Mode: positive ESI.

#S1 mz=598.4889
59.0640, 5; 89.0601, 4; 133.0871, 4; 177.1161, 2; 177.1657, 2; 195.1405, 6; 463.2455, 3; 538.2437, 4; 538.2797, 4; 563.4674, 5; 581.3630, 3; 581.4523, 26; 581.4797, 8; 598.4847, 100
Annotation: Ion formula C31H68NO9+; adduct and structure open. A better scan would help confirm this. It comes off at 3.0 min.

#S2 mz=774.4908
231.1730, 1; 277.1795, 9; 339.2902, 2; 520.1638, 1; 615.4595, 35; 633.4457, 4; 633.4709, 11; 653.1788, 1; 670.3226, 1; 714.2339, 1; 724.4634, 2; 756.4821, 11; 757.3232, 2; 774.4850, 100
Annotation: Mass differences fit H2O to 756.4821, C2H8NO4P to 633.4709. It comes off at 3.0 min.

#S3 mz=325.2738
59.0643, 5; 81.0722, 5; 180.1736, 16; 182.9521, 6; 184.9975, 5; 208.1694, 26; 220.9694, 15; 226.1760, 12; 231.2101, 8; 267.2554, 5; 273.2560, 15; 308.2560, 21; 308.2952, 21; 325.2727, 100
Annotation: Tentative composition C20H37O3+. A better scan would help confirm this. It comes off at 3.0 min.

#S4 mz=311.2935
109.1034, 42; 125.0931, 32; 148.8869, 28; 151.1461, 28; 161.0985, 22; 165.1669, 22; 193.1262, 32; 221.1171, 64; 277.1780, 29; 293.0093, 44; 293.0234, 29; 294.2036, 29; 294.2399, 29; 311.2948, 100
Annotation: C20H39O2+; most likely C20H38O2 as [M+H]+. No structure assigned. Some main peaks are unassigned, so the spectrum may be mixed. It comes off at 3.0 min.

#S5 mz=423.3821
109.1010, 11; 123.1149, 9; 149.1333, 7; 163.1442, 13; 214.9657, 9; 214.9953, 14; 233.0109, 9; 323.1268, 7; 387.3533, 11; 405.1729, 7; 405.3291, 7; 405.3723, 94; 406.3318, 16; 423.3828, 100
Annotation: Tentative composition C27H51O3+. Confidence 0.87. It comes off at 3.1 min.
Assigned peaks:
- 423.3828 C27H51O3+ (precursor)
- 405.3723 C27H49O2+
- 149.1333 C11H17+
- 109.1010 C8H13+

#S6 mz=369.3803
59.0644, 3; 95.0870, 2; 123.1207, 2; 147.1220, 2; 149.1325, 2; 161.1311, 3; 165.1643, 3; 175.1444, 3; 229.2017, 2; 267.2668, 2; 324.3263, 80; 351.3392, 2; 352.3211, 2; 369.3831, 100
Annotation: [M+H]+ of C23H48N2O; a weak lead is Stearamidopropyl dimethylamine, CCCCCCCCCCCCCCCCCC(=O)NCCCN(C)C or something close to it. A better scan would help confirm this. Confidence 0.65. It comes off at 3.1 min.
Possible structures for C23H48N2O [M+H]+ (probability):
- Stearamidopropyl dimethylamine, CCCCCCCCCCCCCCCCCC(=O)NCCCN(C)C: 0.65
- something else: 0.35
Assigned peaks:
- 369.3831 C23H49N2O+ (precursor)
- 324.3263 C21H42NO+

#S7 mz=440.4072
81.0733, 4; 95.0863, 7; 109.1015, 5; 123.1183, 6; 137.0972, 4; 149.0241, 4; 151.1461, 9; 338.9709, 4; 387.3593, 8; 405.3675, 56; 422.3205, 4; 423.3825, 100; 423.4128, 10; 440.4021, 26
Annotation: Tentative composition C27H54NO3+. This ion alone may not settle the call. Confidence 0.57. It comes off at 3.1 min.
Assigned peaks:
- 423.3825 C27H51O3+
- 137.0972 C9H13O+
- 109.1015 C8H13+
- 95.0863 C7H11+

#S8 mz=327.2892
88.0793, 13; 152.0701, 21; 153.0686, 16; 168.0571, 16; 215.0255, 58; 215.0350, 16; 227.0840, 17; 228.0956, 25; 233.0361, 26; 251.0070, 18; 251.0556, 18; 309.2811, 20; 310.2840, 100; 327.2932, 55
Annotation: Tentative composition C20H39O3+. It comes off at 3.2 min.

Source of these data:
Organism or sample type: Mus musculus
Method: positive ion mode
Material: Kidney
Genotype: db/db diabetic
Health: diabetic
Title: Metabolomics Workbench ST000667 - GNPS - Diabetic Microvascular Plasma/Tissue Comparison
